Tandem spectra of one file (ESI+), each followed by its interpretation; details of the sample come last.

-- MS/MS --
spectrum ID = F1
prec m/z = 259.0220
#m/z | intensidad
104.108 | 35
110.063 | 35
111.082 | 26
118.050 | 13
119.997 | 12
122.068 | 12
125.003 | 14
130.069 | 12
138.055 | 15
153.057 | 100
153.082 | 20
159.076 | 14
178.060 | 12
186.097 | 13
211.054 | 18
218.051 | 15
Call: By mass alone: 118.050 C4H8NO3+. It comes off at 18 s. Energy setting: 20.

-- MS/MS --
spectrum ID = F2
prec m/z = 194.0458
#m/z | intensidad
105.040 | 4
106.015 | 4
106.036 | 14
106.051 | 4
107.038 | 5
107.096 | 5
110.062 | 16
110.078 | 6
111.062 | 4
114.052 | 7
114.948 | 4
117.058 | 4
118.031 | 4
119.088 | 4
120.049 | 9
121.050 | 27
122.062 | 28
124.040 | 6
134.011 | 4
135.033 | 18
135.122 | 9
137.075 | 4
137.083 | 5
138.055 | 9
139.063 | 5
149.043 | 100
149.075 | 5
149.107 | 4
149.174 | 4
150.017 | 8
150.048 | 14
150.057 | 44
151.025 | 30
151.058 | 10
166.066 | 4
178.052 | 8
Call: Precursor loses CO2 to 150.057. By mass alone: 138.055 C7H8NO2+. It comes off at 19 s. Energy setting: 20.

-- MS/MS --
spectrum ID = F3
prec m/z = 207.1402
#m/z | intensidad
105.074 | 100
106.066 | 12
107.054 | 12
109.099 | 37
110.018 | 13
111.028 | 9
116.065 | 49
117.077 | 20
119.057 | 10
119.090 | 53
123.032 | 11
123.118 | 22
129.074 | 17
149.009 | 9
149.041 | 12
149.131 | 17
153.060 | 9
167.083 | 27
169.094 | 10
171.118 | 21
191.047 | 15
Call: By mass alone: 123.118 C9H15+. It comes off at 28 s. Energy setting: 20.

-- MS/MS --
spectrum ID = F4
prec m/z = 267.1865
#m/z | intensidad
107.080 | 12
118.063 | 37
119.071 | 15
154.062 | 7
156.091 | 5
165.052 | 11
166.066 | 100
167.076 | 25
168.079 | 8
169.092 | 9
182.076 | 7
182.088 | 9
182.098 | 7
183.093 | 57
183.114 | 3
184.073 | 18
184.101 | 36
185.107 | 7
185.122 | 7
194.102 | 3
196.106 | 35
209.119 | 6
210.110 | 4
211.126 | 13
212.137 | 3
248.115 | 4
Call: Ion formula probably C18H23N2+. This scan alone may not settle the call. It comes off at 51 s. Energy setting: 20.

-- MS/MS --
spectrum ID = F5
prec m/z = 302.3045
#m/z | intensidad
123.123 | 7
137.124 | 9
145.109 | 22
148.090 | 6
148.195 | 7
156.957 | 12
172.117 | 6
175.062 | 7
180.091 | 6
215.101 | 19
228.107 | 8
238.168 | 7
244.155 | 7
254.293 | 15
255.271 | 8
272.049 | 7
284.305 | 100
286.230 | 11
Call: Ion formula probably C18H40NO2+. Some main peaks are unassigned, so the spectrum may be mixed. It comes off at 103 s. Energy setting: 20.

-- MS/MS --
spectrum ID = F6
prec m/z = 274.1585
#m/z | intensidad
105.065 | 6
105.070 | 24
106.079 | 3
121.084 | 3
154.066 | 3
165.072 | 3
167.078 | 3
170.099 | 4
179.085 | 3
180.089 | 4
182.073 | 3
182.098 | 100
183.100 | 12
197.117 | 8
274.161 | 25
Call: Ion formula probably C20H20N+. This scan alone may not settle the call. It comes off at 109 s. Energy setting: 20.

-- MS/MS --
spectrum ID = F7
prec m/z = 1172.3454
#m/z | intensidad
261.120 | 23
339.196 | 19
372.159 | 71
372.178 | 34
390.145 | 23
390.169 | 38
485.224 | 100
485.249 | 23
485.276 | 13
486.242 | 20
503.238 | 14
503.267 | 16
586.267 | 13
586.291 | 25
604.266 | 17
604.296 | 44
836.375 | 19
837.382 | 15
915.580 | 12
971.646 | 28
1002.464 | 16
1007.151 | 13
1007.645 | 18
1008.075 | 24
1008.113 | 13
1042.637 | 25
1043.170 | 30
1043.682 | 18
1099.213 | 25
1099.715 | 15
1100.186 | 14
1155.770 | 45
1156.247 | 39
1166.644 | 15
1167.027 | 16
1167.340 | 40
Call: Reads as multiply charged ion. This ion alone may not settle the call. Confidence 0.90. The spectrum may be mixed. It comes off at 153 s. Energy setting: 20.

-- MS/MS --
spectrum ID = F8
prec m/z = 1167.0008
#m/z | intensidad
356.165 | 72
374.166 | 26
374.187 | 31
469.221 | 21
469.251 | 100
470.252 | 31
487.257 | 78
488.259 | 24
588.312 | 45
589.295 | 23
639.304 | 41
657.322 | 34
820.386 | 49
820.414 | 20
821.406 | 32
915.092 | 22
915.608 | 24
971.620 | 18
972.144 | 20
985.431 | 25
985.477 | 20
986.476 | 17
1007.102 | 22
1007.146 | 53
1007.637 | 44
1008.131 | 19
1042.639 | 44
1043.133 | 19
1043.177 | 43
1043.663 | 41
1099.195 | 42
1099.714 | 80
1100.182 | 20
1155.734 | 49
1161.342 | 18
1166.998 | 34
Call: Reads as multiply charged ion. This ion alone may not settle the call. Confidence 0.90. The spectrum may be mixed. It comes off at 165 s. Energy setting: 20.

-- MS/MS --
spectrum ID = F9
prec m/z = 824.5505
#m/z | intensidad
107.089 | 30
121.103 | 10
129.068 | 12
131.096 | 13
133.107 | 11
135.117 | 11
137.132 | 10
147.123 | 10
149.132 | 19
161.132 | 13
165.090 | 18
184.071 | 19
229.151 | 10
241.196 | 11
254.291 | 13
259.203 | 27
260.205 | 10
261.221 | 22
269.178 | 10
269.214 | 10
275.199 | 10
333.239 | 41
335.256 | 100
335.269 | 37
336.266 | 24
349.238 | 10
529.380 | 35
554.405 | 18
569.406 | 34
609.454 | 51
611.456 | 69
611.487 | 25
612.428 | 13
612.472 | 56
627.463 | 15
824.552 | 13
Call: By mass alone: 161.132 C12H17+, 149.132 C11H17+, 137.132 C10H17+, 135.117 C10H15+. It comes off at 182 s. Energy setting: 20.

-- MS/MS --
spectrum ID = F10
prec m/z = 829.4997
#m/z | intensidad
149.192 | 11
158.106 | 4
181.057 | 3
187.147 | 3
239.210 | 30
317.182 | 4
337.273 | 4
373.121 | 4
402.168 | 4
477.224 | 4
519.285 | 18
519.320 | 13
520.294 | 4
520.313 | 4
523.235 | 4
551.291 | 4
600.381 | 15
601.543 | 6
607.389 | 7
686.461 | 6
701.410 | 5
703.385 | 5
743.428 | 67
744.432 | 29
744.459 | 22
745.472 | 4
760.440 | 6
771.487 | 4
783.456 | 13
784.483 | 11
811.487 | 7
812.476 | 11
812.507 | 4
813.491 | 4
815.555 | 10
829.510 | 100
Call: Precursor loses NH3 to 812.476, CH3NO to 784.483. It comes off at 183 s. Energy setting: 20.

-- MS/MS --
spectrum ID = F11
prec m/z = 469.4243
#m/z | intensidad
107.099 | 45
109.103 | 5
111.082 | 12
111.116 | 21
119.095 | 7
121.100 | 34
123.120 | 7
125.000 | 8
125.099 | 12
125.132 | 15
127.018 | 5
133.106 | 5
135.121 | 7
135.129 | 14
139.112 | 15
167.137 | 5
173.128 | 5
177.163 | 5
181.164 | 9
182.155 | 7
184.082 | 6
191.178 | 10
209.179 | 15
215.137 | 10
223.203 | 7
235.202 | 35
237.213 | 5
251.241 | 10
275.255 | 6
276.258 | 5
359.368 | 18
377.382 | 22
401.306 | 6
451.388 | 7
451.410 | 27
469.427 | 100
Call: By mass alone: 125.132 C9H17+, 111.116 C8H15+. It comes off at 198 s. Energy setting: 20.

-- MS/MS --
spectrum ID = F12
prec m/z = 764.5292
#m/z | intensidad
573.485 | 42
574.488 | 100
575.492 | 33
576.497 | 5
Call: Ion formula probably C40H77NO10P+. It comes off at 225 s. Energy setting: 20.

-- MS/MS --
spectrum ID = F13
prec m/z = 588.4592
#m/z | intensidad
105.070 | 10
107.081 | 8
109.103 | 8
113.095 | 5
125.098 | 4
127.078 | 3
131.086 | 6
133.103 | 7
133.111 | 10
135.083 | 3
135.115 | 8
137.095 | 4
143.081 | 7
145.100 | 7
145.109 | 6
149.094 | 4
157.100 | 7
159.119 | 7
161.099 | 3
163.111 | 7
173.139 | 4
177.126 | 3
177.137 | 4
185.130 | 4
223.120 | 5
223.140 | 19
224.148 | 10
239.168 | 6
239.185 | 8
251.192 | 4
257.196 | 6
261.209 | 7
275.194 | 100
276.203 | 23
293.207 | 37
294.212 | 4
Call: By mass alone: 143.081 C6H11N2O2+, 131.086 C10H11+, 107.081 C3H11N2O2+, 105.070 C8H9+. It comes off at 225 s. Energy setting: 20.

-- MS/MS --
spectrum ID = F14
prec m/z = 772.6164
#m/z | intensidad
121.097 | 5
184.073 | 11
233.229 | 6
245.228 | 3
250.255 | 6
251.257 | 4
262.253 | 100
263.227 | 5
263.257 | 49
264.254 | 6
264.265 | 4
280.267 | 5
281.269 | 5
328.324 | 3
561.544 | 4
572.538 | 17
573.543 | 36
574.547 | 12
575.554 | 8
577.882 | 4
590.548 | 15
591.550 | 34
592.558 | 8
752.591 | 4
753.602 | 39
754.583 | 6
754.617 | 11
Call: Likely the lipid HexCer 38:2;O3 (C44H83NO9, [M+H]+). The selected precursor is its M+2 isotope peak. Confidence 0.83. It comes off at 280 s. Energy setting: 20.

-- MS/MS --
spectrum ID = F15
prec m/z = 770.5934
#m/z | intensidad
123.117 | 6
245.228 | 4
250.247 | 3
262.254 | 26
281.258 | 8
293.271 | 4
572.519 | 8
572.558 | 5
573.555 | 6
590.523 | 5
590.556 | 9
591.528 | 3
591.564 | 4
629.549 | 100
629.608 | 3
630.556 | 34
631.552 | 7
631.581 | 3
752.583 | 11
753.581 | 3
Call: Precursor loses H2O to 752.583. By mass alone: 123.117 C9H15+. It comes off at 286 s. Energy setting: 20.

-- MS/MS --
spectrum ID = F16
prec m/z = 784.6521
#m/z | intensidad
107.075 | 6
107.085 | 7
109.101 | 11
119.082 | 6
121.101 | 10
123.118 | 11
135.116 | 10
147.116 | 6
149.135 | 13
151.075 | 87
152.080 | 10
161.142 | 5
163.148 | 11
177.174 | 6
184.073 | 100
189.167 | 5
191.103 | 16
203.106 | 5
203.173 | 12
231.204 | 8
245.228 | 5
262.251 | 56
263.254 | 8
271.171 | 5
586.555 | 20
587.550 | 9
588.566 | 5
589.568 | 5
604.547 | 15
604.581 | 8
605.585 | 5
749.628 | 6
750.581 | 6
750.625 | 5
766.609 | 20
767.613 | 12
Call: By mass alone: 163.148 C12H19+, 147.116 C11H15+, 135.116 C10H15+, 121.101 C9H13+, 109.101 C8H13+, 107.085 C8H11+. It comes off at 293 s. Energy setting: 20.

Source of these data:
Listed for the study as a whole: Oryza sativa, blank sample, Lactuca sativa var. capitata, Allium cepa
Instrument: Waters Xevo G2 Q-Tof
This injection: growth med: soil (promix and vermiculite); tissue: leaf, stem; cultivar: Superior corn; organism: Zea mays subsp. Mays
Dataset: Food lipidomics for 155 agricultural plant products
